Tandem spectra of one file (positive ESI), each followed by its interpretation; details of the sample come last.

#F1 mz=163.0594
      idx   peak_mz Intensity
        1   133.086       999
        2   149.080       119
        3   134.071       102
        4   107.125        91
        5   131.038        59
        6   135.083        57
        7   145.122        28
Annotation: Tentative composition C6H11O5+. This scan alone may not settle the call. Much of the strong signal is not assigned to this ion. Retention time: 634 s.

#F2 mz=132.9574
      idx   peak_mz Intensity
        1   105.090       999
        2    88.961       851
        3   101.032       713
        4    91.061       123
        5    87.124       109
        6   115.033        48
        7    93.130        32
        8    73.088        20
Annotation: Likely inorganic or metal-containing ion. This scan alone may not settle the call. Estimated probability 0.69. Retention time: 635 s.

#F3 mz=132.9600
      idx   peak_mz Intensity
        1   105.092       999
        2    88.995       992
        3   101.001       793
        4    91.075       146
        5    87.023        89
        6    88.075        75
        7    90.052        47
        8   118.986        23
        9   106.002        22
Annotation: Likely inorganic or metal-containing ion. This scan alone may not settle the call. Estimated probability 0.78. Retention time: 635 s.

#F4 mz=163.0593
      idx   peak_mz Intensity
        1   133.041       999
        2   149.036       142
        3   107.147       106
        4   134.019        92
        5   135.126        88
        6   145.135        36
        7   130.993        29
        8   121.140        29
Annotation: Tentative composition C6H11O5+. This scan alone may not settle the call. Much of the strong signal is not assigned to this ion. Retention time: 636 s.

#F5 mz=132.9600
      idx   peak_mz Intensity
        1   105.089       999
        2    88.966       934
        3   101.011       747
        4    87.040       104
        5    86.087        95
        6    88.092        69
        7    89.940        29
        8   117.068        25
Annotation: Likely inorganic or metal-containing ion. This scan alone may not settle the call. Estimated probability 0.78. Retention time: 636 s.

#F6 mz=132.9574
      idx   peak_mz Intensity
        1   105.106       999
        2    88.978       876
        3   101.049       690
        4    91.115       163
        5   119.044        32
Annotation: Likely inorganic or metal-containing ion. This scan alone may not settle the call. Estimated probability 0.67. Retention time: 637 s.

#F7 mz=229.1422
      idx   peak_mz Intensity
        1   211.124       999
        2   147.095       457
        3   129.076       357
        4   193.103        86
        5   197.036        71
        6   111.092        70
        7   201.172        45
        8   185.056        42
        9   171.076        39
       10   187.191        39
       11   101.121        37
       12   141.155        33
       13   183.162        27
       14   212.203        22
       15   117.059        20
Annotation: Ion formula C12H21O4+; adduct and structure open. This scan alone may not settle the call. Much of the strong signal is not assigned to this ion. Retention time: 637 s.

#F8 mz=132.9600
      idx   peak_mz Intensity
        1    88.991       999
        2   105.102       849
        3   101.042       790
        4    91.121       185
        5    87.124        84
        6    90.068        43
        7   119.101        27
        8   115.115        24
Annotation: Likely inorganic or metal-containing ion. This scan alone may not settle the call. Estimated probability 0.78. Retention time: 638 s.

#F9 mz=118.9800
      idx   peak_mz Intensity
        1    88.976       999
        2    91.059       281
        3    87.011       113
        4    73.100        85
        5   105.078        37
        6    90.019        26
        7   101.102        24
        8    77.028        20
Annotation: Likely inorganic or metal-containing ion. This scan alone may not settle the call. Estimated probability 0.78. Retention time: 638 s.

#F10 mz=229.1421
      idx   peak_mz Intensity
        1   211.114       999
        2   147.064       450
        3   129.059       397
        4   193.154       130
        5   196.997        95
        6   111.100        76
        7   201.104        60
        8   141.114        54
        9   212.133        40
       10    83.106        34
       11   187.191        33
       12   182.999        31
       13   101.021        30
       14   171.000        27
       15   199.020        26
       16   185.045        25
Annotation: Tentative composition C12H21O4+. This scan alone may not settle the call. Much of the strong signal is not assigned to this ion. Retention time: 638 s.

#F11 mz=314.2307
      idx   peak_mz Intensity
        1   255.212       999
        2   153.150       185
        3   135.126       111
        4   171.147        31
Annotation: Tentative composition C17H32NO4+. This scan alone may not settle the call. Much of the strong signal is not assigned to this ion. Retention time: 639 s.

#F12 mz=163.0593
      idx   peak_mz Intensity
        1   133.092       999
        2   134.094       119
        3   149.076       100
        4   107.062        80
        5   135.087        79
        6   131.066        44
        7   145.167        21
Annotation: Tentative composition C6H11O5+. This scan alone may not settle the call. Much of the strong signal is not assigned to this ion. Retention time: 639 s.

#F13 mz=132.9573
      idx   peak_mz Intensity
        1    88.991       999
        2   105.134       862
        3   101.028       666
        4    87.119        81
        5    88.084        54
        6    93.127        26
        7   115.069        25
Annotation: Likely inorganic or metal-containing ion. This scan alone may not settle the call. Estimated probability 0.67. Retention time: 639 s.

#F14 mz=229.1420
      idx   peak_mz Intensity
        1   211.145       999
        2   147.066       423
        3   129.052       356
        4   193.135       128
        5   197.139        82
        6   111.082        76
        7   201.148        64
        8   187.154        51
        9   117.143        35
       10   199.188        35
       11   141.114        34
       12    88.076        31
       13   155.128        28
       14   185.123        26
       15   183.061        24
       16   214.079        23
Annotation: Tentative composition C12H21O4+. This scan alone may not settle the call. Much of the strong signal is not assigned to this ion. Retention time: 639 s.

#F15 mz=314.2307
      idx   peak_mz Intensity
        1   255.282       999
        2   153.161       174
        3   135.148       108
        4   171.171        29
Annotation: Tentative composition C17H32NO4+. This scan alone may not settle the call. Much of the strong signal is not assigned to this ion. Retention time: 640 s.

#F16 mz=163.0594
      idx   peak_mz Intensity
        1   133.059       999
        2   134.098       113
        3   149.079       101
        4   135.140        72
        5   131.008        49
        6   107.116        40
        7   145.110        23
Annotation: Tentative composition C6H11O5+. This scan alone may not settle the call. Much of the strong signal is not assigned to this ion. Retention time: 640 s.

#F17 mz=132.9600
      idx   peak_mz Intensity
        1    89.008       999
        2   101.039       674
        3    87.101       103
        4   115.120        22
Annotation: Likely inorganic or metal-containing ion. This scan alone may not settle the call. Estimated probability 0.78. Retention time: 640 s.

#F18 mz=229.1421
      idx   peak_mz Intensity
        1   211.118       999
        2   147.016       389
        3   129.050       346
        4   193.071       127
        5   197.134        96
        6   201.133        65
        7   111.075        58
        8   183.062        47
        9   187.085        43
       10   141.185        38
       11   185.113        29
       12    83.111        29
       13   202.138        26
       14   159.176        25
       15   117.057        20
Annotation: Tentative composition C12H21O4+. This scan alone may not settle the call. Much of the strong signal is not assigned to this ion. Retention time: 640 s.

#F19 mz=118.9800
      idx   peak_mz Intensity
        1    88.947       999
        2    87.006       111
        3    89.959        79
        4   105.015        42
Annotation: Likely inorganic or metal-containing ion. This scan alone may not settle the call. Estimated probability 0.78. Retention time: 641 s.

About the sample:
Acquired on: LTQ Orbitrap Velos (Thermo Scientific)
Run details: run type: pooled QC
Dataset: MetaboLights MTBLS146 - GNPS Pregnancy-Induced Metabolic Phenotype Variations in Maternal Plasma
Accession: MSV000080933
